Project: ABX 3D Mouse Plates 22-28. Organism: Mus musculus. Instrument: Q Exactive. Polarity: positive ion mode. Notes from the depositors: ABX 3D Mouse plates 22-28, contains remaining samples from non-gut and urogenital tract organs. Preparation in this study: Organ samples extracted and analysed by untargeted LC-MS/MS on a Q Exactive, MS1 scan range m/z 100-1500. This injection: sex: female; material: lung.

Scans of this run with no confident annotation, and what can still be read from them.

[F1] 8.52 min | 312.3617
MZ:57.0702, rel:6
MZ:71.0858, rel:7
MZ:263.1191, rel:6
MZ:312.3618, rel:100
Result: Best ion formula, uncertain: C21H46N+. (p = 0.62).
Peak assignments: m/z 57.0702 C4H9+; m/z 71.0858 C5H11+; m/z 312.3618 C21H46N+ (precursor)

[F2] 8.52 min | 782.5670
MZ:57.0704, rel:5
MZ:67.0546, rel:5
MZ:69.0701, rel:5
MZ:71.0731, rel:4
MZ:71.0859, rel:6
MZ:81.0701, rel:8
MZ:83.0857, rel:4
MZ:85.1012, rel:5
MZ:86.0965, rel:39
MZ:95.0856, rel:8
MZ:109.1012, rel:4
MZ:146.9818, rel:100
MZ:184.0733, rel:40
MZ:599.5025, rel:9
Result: C42H82NNaO8P+; most likely C42H82NO8P as [M+Na]+. No structure assigned. Class: Glycerophospholipids. (p = 0.74).
Peak assignments: m/z 57.0704 C4H9+; m/z 67.0546 C5H7+; m/z 69.0701 C5H9+; m/z 71.0859 C5H11+; m/z 81.0701 C6H9+; m/z 83.0857 C6H11+; m/z 85.1012 C6H13+; m/z 86.0965 C5H12N+; m/z 95.0856 C7H11+; m/z 146.9818 C2H5NaO4P+

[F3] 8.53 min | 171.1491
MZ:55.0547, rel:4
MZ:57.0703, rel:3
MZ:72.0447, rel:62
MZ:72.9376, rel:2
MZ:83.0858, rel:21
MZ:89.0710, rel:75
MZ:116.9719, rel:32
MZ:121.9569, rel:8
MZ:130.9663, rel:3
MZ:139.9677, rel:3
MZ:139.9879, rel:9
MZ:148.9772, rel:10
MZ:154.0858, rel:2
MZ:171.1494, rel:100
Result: [M+H]+ of C9H18N2O; best candidate, uncertain: 3-Cyclohexyl-1,1-dimethylurea, CN(C)C(=O)NC1CCCCC1. (p = 0.58).
Chance of each structure for C9H18N2O [M+H]+: 3-Cyclohexyl-1,1-dimethylurea, CN(C)C(=O)NC1CCCCC1: 58%; not listed: 42%
Peak assignments: m/z 55.0547 C4H7+; m/z 72.0447 C3H6NO+ loss of C6H13N; m/z 83.0858 C6H11+ loss of C3H8N2O; m/z 89.0710 C3H9N2O+ loss of C6H10; m/z 171.1494 C9H19N2O+ (precursor)

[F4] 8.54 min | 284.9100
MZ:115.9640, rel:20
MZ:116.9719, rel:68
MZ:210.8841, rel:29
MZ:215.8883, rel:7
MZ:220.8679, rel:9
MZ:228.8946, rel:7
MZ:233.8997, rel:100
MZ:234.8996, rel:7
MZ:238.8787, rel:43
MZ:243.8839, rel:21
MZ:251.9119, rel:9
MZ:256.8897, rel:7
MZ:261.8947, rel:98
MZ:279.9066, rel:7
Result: Reads as inorganic or metal-containing ion. (p = 0.80)

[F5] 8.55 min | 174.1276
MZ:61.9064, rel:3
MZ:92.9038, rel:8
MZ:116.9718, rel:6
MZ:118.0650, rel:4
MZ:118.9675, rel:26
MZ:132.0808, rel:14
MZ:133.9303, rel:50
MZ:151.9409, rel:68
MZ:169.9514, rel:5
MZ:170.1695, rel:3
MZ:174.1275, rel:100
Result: The ion is C12H16N+. A better scan would help confirm this.

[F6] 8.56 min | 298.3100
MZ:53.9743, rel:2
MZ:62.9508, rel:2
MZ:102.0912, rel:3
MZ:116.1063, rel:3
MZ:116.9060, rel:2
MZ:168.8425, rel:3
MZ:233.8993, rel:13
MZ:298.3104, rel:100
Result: C19H40NO+; most likely C19H39NO as [M+H]+. No structure assigned.

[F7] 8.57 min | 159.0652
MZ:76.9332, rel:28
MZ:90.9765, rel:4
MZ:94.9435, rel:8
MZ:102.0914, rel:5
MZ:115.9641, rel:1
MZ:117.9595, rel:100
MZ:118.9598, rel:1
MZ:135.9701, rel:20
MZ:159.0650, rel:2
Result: Reads as inorganic or metal-containing ion. (p = 0.80)

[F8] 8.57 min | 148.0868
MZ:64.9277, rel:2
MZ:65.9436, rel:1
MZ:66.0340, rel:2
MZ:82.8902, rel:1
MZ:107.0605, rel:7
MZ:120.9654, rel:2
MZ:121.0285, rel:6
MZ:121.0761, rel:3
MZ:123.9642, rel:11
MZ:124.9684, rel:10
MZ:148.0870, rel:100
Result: Best ion formula, uncertain: C8H10N3+.
